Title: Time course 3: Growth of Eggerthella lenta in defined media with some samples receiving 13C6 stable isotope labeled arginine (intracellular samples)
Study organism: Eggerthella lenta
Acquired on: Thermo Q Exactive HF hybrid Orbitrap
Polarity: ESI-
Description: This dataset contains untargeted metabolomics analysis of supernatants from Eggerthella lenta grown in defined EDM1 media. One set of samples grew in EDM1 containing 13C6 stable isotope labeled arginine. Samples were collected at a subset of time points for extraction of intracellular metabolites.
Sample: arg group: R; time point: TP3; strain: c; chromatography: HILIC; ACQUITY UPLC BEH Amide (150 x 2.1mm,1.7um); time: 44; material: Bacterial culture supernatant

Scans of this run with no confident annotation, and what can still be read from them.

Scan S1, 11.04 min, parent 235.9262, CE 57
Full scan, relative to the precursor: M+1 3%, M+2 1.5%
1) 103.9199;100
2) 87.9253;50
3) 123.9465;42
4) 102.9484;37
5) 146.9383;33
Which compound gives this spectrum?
Reads as inorganic or metal-containing ion.

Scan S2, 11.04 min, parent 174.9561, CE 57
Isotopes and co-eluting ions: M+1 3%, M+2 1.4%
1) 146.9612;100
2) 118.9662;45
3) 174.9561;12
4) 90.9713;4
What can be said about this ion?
Probably not a sample metabolite as such: calcium adduct ion, CaC3H3O6-.

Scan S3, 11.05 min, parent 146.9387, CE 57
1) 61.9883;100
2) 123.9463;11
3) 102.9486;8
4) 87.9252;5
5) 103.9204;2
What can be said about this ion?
Reads as inorganic or metal-containing ion. The spectrum may be mixed.

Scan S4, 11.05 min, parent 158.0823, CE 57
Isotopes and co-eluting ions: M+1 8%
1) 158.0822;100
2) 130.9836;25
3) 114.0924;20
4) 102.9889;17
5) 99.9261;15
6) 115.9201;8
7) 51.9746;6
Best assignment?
Ion C7H12NO3-, likely [M-H]- of C7H13NO3; structure open.

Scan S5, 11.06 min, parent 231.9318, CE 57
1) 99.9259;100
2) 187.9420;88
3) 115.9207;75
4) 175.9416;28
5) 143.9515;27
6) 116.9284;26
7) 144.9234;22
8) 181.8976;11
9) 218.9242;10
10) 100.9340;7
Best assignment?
Reads as inorganic or metal-containing ion.

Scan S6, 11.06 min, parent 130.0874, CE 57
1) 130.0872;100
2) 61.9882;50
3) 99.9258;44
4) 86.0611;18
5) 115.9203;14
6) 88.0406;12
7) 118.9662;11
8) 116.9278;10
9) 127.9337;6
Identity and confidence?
Ion formula probably C6H12NO2-. The spectrum may be mixed.

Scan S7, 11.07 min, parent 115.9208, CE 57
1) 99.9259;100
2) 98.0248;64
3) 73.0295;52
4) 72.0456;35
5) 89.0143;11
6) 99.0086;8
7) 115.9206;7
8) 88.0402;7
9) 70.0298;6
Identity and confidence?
Not annotated. The spectrum may be mixed.

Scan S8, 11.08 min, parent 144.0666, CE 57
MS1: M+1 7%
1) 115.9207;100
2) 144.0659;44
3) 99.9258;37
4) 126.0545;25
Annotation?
The ion is C6H10NO3-. A better scan would help confirm this.

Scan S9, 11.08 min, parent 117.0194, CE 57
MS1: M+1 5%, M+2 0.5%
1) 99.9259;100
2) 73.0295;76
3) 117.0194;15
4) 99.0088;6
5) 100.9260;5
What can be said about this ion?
Likely Succinic acid, O=C(O)CCC(=O)O (C4H6O4, [M-H]-).

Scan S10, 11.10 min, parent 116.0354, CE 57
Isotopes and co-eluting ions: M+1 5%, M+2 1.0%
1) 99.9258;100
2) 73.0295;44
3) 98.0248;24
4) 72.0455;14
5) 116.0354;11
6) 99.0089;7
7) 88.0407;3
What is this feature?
The ion is C4H6NO3-.

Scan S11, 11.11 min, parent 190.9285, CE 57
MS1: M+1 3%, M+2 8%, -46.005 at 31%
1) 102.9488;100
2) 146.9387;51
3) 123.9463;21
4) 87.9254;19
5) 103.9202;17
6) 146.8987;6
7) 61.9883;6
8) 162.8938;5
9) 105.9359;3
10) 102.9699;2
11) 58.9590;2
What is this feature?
Reads as inorganic or metal-containing ion.

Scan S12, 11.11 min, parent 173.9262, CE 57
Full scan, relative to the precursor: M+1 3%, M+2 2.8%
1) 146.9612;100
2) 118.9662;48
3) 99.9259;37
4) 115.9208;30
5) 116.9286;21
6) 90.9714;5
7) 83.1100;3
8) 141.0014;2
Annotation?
Reads as inorganic or metal-containing ion.

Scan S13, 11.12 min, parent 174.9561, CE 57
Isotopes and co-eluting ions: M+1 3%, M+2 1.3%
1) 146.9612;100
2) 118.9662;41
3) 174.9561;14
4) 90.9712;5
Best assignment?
Probably not a sample metabolite as such: calcium adduct ion, CaC3H3O6-.

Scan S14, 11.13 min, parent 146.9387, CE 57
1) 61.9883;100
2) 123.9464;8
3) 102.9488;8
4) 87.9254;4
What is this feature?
Reads as inorganic or metal-containing ion. The spectrum may be mixed.

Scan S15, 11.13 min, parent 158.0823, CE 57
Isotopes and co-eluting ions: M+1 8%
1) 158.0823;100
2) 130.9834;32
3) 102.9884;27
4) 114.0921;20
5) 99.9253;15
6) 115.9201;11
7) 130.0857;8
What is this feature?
Ion C7H12NO3-, likely [M-H]- of C7H13NO3; structure open.

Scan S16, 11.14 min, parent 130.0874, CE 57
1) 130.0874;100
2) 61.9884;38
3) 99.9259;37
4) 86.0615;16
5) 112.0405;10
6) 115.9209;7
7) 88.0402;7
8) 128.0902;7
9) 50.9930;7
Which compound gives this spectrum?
The ion is C6H12NO2-. The spectrum may be mixed.
